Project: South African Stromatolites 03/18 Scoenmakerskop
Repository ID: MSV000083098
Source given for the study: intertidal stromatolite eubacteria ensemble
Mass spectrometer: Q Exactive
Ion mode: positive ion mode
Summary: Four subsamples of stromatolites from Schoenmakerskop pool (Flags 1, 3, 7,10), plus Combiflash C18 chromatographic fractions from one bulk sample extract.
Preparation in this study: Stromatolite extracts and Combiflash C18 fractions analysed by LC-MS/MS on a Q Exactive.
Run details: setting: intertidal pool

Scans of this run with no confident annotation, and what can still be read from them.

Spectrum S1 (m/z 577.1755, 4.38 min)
274.0865; 191 [C18H12NO2+]
453.1239; 121 [C30H17N2O3+]
490.1686; 134 [C34H22N2O2+•]
518.1627; 139 [C35H22N2O3+•]
534.1580; 999 [C35H22N2O4+•]
545.1503; 108 [C36H21N2O4+ (loss of CH4O)]
546.1576; 278 [C36H22N2O4+•]
547.1657; 730 [C36H23N2O4+ (loss of CH2O)]
549.1813; 644 [C36H25N2O4+ (loss of CO)]
577.1761; 707 [C37H25N2O5+ precursor]
Annotation: Tentative composition C37H25N2O5+. Another ion of the same compound would help confirm this.

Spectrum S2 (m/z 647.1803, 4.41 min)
159.0423; 39 [C8H8NaO2+]
312.0626; 53 [C18H11NNaO3+]
439.1061; 125 [C27H16N2NaO3+]
451.1075; 39
454.1302; 35 [C27H20NO6+]
495.0970; 64
510.1196; 60
511.1268; 226 [C30H20N2NaO5+]
556.1409; 48 [C34H22NO7+ (loss of C4H6NNa)]
647.1797; 999 [C38H28N2NaO7+ precursor]
Annotation: C38H28N2NaO7+; most likely C38H28N2O7 as [M+Na]+. No structure assigned. Another ion of the same compound would help confirm this.

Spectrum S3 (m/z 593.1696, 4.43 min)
121.0285; 187 [C7H5O2+]
387.1134; 293 [C26H15N2O2+]
415.1078; 397 [C27H15N2O3+]
505.1551; 357 [C34H21N2O3+ (loss of C3H4O3)]
517.1556; 193 [C35H21N2O3+ (loss of C2H4O3)]
533.1500; 999 [C35H21N2O4+ (loss of C2H4O2)]
534.1578; 280 [C35H22N2O4+•]
561.1457; 320 [C36H21N2O5+ (loss of CH4O)]
565.1768; 297 [C36H25N2O5+ (loss of CO)]
593.1716; 289 [C37H25N2O6+ precursor]
Annotation: Tentative composition C37H25N2O6+.

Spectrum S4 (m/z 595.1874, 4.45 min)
137.0598; 999 [C8H9O2+]
188.0708; 667 [C11H10NO2+]
274.0865; 981 [C18H12NO2+]
314.0815; 703 [C20H12NO3+]
417.1236; 762 [C27H17N2O3+]
490.1678; 718 [C34H22N2O2+•]
517.1547; 789 [C35H21N2O3+ (loss of C2H6O3)]
535.1641; 669 [C35H23N2O4+ (loss of C2H4O2)]
577.1759; 682 [C37H25N2O5+ (loss of H2O)]
595.1862; 767 [C37H27N2O6+ precursor]
Annotation: C37H27N2O6+; most likely C37H26N2O6 as [M+H]+. No structure assigned.

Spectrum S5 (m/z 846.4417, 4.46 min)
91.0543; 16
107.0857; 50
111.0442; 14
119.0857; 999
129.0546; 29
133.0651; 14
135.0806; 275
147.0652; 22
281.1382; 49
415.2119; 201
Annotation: Low-mass fragments fit 135.0806 C9H11O+, 119.0857 C9H11+.

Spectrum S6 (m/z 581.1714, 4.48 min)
105.0700; 78 [C8H9+]
121.0286; 89 [C7H5O2+]
133.0649; 591 [C9H9O+]
137.0599; 53 [C8H9O2+]
274.0864; 80 [C18H12NO2+]
399.1136; 38
401.1305; 43 [C27H17N2O2+]
493.1549; 265 [C33H21N2O3+ (loss of C3H4O3)]
521.1500; 999 [C34H21N2O4+ (loss of C2H4O2)]
549.1445; 250 [C35H21N2O5+ (loss of CH4O)]
Annotation: Tentative composition C36H25N2O6+.

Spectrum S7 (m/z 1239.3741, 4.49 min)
91.9037; 23
312.0635; 999 [C18H11NNaO3+]
326.0805; 70
327.0866; 81
479.1007; 396
494.1234; 194
495.1313; 25
599.1547; 36
631.1863; 373
990.1321; 22
Annotation: C76H56N4NaO12+; most likely C38H28N2O6 as [2M+Na]+. No structure assigned. Another ion of the same compound would help confirm this.

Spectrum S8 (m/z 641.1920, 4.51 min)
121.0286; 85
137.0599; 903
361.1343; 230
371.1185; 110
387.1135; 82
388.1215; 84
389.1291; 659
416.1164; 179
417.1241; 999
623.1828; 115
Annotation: Formula candidates: C38H29N2O8+ (100% of fragment height). Mass differences fit H2O to 623.1828.
